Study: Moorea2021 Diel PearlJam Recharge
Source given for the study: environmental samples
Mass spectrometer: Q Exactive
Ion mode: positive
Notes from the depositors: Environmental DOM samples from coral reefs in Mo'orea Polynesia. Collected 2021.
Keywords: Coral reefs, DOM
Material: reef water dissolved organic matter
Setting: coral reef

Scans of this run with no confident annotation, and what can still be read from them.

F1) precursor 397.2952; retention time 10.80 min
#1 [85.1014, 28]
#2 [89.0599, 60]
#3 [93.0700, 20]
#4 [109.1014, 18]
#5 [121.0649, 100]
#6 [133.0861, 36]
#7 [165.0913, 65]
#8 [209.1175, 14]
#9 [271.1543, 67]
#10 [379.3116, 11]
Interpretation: Tentatively nonoxynol 4, CCCCCCCCCc1ccc(OCCOCCOCCOCCO)cc1 or a related isomer (C23H40O5, [M+H]+). Confidence 0.51.
Candidates for C23H40O5 [M+H]+, with the chance of each: CCCCCCC(C)(C)c1ccc(OCCOCCOCCOCCO)cc1 0.25; nonoxynol 4, CCCCCCCCCc1ccc(OCCOCCOCCOCCO)cc1 0.19; none of these 0.56
Assigned peaks: 271.1543 C14H23O5+; 209.1175 C12H17O3+; 165.0913 C10H13O2+; 121.0649 C8H9O+; 109.1014 C8H13+; 93.0700 C7H9+; 85.1014 C6H13+

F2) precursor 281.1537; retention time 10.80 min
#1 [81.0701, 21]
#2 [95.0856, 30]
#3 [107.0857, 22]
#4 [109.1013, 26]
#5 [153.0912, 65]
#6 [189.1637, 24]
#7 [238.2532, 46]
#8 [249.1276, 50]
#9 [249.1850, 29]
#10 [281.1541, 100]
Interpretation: Best ion formula, uncertain: C19H21O2+. Confidence 0.67.
Assigned peaks: 281.1541 C19H21O2+ (precursor); 249.1276 C18H17O+ (CH4O lost); 153.0912 C9H13O2+; 109.1013 C8H13+; 107.0857 C8H11+; 95.0856 C7H11+; 81.0701 C6H9+

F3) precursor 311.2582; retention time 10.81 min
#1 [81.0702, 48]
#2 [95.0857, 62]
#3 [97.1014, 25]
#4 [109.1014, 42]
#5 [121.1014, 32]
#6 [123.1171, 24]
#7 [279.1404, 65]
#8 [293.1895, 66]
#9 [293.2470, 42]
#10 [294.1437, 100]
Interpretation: The ion is C19H35O3+. Confidence 0.97.
Assigned peaks: 293.2470 C19H33O2+ (H2O lost); 123.1171 C9H15+; 121.1014 C9H13+; 109.1014 C8H13+; 97.1014 C7H13+; 95.0857 C7H11+; 81.0702 C6H9+

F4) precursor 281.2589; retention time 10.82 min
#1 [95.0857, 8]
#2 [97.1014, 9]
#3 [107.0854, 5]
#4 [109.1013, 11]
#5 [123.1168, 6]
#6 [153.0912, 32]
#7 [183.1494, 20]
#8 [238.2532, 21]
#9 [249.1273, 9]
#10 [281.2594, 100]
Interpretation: C17H33N2O+; most likely C17H32N2O as [M+H]+. No structure assigned. This scan alone may not settle the call. Confidence 0.79.
Assigned peaks: 281.2594 C17H33N2O+ (precursor); 238.2532 C16H32N+ (HNCO lost); 183.1494 C10H19N2O+ (C7H14 lost); 123.1168 C9H15+; 109.1013 C8H13+; 107.0854 C8H11+; 97.1014 C7H13+; 95.0857 C7H11+

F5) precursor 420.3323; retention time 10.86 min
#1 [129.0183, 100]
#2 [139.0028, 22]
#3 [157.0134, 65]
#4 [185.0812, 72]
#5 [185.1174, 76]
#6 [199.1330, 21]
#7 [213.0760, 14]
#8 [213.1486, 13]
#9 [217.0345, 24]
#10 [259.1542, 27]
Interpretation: Tentatively Bis(2-butoxyethyl) decanedioate, CCCCOCCOC(=O)CCCCCCCCC(=O)OCCOCCCC or a related isomer (C22H42O6, [M+NH4]+). This scan alone may not settle the call. Confidence 0.52.
Assigned peaks: 213.1486 C12H21O3+; 199.1330 C11H19O3+; 185.1174 C10H17O3+; 185.0812 C9H13O4+; 129.0183 C5H5O4+

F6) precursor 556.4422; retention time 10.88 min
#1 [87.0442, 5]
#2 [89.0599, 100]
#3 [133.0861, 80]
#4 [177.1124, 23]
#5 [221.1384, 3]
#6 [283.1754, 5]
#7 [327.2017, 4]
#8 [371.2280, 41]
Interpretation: Likely Octaethylene glycol monododecyl ether, CCCCCCCCCCCCOCCOCCOCCOCCOCCOCCOCCOCCO or a close isomer (C28H58O9, [M+NH4]+). Class: Organooxygen compounds. Confidence 0.75.
Candidates for C28H58O9 [M+NH4]+, with the chance of each: Octaethylene glycol monododecyl ether, CCCCCCCCCCCCOCCOCCOCCOCCOCCOCCOCCOCCO 0.75; none of these 0.25
Assigned peaks: 371.2280 C16H35O9+; 327.2017 C14H31O8+; 283.1754 C12H27O7+; 177.1124 C8H17O4+; 133.0861 C6H13O3+; 89.0599 C4H9O2+; 87.0442 C4H7O2+

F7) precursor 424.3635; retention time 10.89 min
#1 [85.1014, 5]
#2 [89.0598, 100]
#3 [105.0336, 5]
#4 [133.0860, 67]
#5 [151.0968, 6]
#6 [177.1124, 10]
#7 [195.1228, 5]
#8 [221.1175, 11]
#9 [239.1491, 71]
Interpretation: Likely Laureth-5, CCCCCCCCCCCCOCCOCCOCCOCCOCCO or a close isomer (C22H46O6, [M+NH4]+). Class: Organooxygen compounds. Confidence 0.77.
Candidates for C22H46O6 [M+NH4]+, with the chance of each: Laureth-5, CCCCCCCCCCCCOCCOCCOCCOCCOCCO 0.48; CCCCCCCCCCC(C)OCCOCCOCCOCCOCCO 0.17; CCCCCCCCCC(CC)OCCOCCOCCOCCOCCO 0.09; CCCCCCCC(CCCC)OCCOCCOCCOCCOCCO 0.04; none of these 0.22
Assigned peaks: 239.1491 C10H23O6+; 195.1228 C8H19O5+; 151.0968 C6H15O4+; 105.0336 C7H5O+; 85.1014 C6H13+

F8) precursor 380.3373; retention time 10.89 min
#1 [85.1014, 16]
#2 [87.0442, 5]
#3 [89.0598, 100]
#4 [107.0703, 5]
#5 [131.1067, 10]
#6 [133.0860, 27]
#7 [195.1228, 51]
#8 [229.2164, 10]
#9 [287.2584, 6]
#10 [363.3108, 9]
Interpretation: Likely 3,6,9,12-Tetraoxatetracosan-1-ol, CCCCCCCCCCCCOCCOCCOCCOCCO or a close isomer (C20H42O5, [M+NH4]+). Class: Organooxygen compounds. Confidence 0.81.
Candidates for C20H42O5 [M+NH4]+, with the chance of each: 3,6,9,12-Tetraoxatetracosan-1-ol, CCCCCCCCCCCCOCCOCCOCCOCCO 0.81; 2-[2-[2-[2-(3-methylundecoxy)ethoxy]ethoxy]ethoxy]ethanol, CCCCCCCCC(C)CCOCCOCCOCCOCCO 0.06; none of these 0.13
Assigned peaks: 363.3108 C20H43O5+ (NH3 lost); 287.2584 C17H35O3+ (C3H11NO2 lost); 195.1228 C8H19O5+; 131.1067 C7H15O2+; 107.0703 C4H11O3+; 87.0442 C4H7O2+; 85.1014 C6H13+

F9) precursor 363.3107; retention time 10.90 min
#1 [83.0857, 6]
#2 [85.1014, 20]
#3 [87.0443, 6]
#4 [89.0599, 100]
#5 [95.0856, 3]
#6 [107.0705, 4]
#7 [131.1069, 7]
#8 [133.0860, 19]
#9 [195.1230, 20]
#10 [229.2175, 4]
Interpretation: Tentatively 3,6,9,12-Tetraoxatetracosan-1-ol, CCCCCCCCCCCCOCCOCCOCCOCCO or a related isomer (C20H42O5, [M+H]+). Confidence 0.57.
Candidates for C20H42O5 [M+H]+, with the chance of each: 3,6,9,12-Tetraoxatetracosan-1-ol, CCCCCCCCCCCCOCCOCCOCCOCCO 0.30; 2-[2-[2-[2-(3-methylundecoxy)ethoxy]ethoxy]ethoxy]ethanol, CCCCCCCCC(C)CCOCCOCCOCCOCCO 0.03; none of these 0.67
Assigned peaks: 195.1230 C8H19O5+; 131.1069 C7H15O2+; 107.0705 C4H11O3+; 87.0443 C4H7O2+; 85.1014 C6H13+; 83.0857 C6H11+

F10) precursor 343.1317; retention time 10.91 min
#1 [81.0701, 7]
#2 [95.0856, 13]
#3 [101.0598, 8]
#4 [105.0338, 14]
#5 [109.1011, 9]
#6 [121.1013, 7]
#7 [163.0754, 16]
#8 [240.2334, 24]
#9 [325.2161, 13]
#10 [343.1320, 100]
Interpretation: Low-mass fragments fit 121.1013 C9H13+, 109.1011 C8H13+, 101.0598 C5H9O2+, 95.0856 C7H11+, 81.0701 C6H9+. No formula scored well. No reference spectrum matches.

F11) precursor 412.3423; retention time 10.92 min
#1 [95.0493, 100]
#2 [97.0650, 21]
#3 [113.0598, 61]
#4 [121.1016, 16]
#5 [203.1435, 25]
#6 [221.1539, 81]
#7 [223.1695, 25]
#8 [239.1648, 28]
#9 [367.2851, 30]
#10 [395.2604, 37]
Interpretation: C24H46NO4+; most likely C24H42O4 as [M+NH4]+. No structure assigned. Confidence 0.86.
Assigned peaks: 367.2851 C22H39O4+ (C2H7N lost); 239.1648 C14H23O3+; 223.1695 C14H23O2+; 221.1539 C14H21O2+; 203.1435 C14H19O+; 121.1016 C9H13+; 113.0598 C6H9O2+; 97.0650 C6H9O+; 95.0493 C6H7O+

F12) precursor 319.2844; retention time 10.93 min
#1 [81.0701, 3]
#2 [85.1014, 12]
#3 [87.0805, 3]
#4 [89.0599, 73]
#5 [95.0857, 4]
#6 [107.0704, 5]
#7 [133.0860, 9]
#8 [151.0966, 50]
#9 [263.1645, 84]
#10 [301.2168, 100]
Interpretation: C18H39O4+; most likely C18H38O4 as [M+H]+. No structure assigned. Some main peaks are unassigned, so the spectrum may be mixed.

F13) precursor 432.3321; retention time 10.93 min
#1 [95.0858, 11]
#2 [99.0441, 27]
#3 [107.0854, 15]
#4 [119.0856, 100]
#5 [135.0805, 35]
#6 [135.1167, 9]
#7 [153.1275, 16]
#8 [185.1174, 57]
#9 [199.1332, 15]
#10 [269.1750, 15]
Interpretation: Best ion formula, uncertain: C23H46NO6+. This scan alone may not settle the call. Confidence 0.74.
Assigned peaks: 199.1332 C11H19O3+; 185.1174 C10H17O3+; 153.1275 C10H17O+; 135.1167 C10H15+; 135.0805 C9H11O+; 119.0856 C9H11+; 107.0854 C8H11+; 99.0441 C5H7O2+; 95.0858 C7H11+

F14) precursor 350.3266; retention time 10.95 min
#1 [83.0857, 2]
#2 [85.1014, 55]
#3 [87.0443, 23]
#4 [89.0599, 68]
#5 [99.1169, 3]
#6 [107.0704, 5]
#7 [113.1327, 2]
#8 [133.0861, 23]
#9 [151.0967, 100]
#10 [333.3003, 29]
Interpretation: Tentatively 2-[2-(2-tridecoxyethoxy)ethoxy]ethanol, CCCCCCCCCCCCCOCCOCCOCCO or a related isomer (C19H40O4, [M+NH4]+). Class: Organooxygen compounds. Confidence 0.57.
Candidates for C19H40O4 [M+NH4]+, with the chance of each: 2-[2-(2-tridecoxyethoxy)ethoxy]ethanol, CCCCCCCCCCCCCOCCOCCOCCO 0.57; none of these 0.43
Assigned peaks: 333.3003 C19H41O4+ (NH3 lost); 151.0967 C6H15O4+; 107.0704 C4H11O3+; 87.0443 C4H7O2+; 85.1014 C6H13+

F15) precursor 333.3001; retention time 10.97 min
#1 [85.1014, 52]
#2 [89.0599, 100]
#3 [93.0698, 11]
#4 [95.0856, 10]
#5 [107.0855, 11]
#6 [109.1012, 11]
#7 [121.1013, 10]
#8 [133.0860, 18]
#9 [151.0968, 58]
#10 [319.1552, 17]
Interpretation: Tentatively 2-[2-(2-tridecoxyethoxy)ethoxy]ethanol, CCCCCCCCCCCCCOCCOCCOCCO or a related isomer (C19H40O4, [M+H]+). Class: Organooxygen compounds. Confidence 0.51.
Candidates for C19H40O4 [M+H]+, with the chance of each: 2-[2-(2-tridecoxyethoxy)ethoxy]ethanol, CCCCCCCCCCCCCOCCOCCOCCO 0.18; none of these 0.82
Assigned peaks: 151.0968 C6H15O4+; 121.1013 C9H13+; 109.1012 C8H13+; 107.0855 C8H11+; 95.0856 C7H11+; 93.0698 C7H9+; 85.1014 C6H13+
